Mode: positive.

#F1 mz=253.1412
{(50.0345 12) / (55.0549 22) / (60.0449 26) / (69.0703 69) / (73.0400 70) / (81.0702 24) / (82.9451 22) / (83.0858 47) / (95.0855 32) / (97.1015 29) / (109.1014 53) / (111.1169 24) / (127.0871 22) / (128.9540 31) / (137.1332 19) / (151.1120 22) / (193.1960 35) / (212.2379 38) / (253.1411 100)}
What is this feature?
Likely formula C12H22O4 ([M+Na]+, ion C12H22NaO4+). A better scan would help confirm this. Retention time: 296 s.

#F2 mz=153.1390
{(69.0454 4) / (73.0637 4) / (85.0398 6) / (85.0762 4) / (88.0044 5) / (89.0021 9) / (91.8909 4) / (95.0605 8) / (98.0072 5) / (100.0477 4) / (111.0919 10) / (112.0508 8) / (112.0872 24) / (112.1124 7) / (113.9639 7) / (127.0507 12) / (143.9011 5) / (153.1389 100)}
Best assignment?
The ion is C9H17N2+. A better scan would help confirm this. Retention time: 403 s.

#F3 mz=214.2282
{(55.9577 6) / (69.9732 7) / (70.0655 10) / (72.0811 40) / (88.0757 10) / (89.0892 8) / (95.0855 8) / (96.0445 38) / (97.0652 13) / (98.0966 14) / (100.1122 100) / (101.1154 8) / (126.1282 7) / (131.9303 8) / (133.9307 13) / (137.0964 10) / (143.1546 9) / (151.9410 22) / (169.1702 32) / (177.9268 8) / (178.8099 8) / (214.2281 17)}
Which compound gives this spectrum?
Likely formula C12H27N3 ([M+H]+, ion C12H28N3+). Retention time: 498 s.

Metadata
Species: Homo sapiens
Mass spectrometer: Q Exactive
Material: serum
Study: U19 T1000 Serum Untargeted Metabolomics
